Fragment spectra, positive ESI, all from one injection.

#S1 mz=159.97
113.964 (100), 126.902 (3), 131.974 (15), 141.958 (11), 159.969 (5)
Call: Likely inorganic or metal-containing ion. A better scan would help confirm this. tR 2.9 min.

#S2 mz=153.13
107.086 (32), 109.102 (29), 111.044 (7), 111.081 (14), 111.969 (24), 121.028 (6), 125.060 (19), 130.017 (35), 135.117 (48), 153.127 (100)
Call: No formula scored well. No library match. tR 2.9 min.

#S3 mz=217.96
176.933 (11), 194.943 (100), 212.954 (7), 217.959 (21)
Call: Likely inorganic or metal-containing ion. tR 3.3 min.

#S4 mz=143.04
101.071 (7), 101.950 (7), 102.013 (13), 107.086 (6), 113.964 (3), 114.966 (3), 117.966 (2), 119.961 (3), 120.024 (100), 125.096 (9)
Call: No formula scored well. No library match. tR 3.4 min.

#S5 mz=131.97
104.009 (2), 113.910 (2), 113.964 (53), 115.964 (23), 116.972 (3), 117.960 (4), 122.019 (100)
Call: Likely inorganic or metal-containing ion. tR 4.3 min.

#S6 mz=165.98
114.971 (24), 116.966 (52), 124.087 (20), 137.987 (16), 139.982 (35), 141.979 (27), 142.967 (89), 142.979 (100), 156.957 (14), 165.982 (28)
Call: Likely inorganic or metal-containing ion. tR 2.5 min.

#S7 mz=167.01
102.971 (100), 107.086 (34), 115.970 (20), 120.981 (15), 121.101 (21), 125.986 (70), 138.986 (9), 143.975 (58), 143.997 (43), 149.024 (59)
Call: Likely inorganic or metal-containing ion. A better scan would help confirm this. tR 3.2 min.

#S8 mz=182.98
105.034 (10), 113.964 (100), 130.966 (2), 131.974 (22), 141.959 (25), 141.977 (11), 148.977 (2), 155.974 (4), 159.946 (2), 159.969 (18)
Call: Likely inorganic or metal-containing ion. A better scan would help confirm this. tR 3.5 min.

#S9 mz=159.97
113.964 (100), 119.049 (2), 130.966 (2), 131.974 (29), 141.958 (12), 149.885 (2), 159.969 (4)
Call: Likely inorganic or metal-containing ion. tR 4.4 min.

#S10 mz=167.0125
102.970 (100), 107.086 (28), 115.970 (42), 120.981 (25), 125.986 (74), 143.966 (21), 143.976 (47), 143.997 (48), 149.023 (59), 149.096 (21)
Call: Likely metal adduct ion. tR 3.0 min.

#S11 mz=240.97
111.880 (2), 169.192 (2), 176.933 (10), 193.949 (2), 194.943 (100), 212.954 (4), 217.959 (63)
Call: Likely inorganic or metal-containing ion. tR 3.1 min.

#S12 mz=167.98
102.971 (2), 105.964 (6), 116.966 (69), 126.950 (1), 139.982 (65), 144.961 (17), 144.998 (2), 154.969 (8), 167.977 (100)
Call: Likely inorganic or metal-containing ion. tR 3.3 min.

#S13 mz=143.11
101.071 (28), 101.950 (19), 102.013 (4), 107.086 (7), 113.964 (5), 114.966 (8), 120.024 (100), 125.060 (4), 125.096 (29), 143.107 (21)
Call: No formula scored well. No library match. tR 4.6 min.

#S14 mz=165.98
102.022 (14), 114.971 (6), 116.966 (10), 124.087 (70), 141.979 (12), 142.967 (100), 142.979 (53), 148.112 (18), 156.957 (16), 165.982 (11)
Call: Likely inorganic or metal-containing ion. tR 4.2 min.

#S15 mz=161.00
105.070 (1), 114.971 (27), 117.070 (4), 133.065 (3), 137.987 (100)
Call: Likely inorganic or metal-containing ion. tR 3.9 min.

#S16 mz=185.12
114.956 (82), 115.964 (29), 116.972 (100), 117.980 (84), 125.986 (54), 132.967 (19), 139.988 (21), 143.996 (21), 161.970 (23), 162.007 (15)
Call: Likely inorganic or metal-containing ion. tR 4.3 min.

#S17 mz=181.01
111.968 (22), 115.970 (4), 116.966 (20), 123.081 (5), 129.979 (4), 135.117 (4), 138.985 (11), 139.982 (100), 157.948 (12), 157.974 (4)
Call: Likely inorganic or metal-containing ion. tR 2.5 min.

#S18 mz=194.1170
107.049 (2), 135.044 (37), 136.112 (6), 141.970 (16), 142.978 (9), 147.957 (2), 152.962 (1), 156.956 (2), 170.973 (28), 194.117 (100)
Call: Low-mass fragments fit 136.112 C9H14N+. No formula scored well. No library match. tR 3.2 min.

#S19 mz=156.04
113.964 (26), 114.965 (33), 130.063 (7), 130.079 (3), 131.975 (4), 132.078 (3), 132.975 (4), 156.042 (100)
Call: Likely inorganic or metal-containing ion. tR 4.5 min.

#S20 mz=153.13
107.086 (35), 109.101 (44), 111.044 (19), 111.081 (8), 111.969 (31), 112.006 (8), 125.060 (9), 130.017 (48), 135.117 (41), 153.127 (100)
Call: No formula scored well. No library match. tR 3.9 min.

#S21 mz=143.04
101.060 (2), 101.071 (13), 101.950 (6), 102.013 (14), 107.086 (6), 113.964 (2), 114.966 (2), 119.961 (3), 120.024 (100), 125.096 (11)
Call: No formula scored well. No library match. tR 3.8 min.

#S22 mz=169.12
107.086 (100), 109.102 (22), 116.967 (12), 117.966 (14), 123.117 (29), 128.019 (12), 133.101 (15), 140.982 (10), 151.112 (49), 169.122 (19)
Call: No formula scored well. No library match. tR 2.4 min.

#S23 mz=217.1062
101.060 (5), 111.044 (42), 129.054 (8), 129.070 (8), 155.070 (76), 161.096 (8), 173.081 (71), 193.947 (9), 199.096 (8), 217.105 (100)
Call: No formula scored well. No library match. tR 4.6 min.

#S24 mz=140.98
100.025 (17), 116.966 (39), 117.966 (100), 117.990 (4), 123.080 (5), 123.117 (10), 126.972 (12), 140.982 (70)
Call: Likely inorganic or metal-containing ion. tR 3.8 min.

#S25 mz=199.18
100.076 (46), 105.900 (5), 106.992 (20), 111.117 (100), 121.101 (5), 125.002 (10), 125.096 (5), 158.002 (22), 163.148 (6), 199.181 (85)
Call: Low-mass fragments fit 111.117 C8H15+. No formula scored well. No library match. tR 4.5 min.

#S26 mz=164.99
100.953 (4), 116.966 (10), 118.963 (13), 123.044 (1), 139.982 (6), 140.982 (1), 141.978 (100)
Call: Likely inorganic or metal-containing ion. tR 4.2 min.

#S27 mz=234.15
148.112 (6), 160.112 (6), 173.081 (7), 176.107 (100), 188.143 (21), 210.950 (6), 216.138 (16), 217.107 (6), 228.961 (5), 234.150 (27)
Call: Low-mass fragments fit 160.112 C11H14N+. No formula scored well. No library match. tR 3.9 min.

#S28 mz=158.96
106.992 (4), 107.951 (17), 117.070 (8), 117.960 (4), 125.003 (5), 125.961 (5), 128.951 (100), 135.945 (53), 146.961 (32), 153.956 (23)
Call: Likely inorganic or metal-containing ion. tR 3.2 min.

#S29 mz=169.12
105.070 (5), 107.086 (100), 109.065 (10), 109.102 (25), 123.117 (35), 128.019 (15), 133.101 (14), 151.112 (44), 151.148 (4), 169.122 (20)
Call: No formula scored well. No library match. tR 4.2 min.

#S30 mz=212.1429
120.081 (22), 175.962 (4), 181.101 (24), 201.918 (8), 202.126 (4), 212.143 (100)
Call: Low-mass fragments fit 120.081 C8H10N+. Often a marker: 120.081 (phenylalanine immonium); isomers are possible. No formula scored well. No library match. tR 2.5 min.

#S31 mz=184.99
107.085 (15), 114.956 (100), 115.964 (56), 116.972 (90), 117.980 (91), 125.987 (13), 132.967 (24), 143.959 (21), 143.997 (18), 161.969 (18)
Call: Likely inorganic or metal-containing ion. tR 4.6 min.

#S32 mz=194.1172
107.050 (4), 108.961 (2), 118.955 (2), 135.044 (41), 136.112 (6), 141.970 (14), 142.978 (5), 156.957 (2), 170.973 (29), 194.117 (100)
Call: Low-mass fragments fit 136.112 C9H14N+. No formula scored well. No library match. tR 3.9 min.

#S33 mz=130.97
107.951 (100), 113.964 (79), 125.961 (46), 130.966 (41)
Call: Likely inorganic or metal-containing ion. tR 2.8 min.

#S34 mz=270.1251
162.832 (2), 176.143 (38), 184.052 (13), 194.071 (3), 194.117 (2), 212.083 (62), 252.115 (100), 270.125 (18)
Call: No formula scored well. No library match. tR 3.7 min.

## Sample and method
Mass spectrometer: qExactive
Method: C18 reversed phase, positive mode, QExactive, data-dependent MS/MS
Run type: blank
Project: Fermentation Festival Samples GNPS
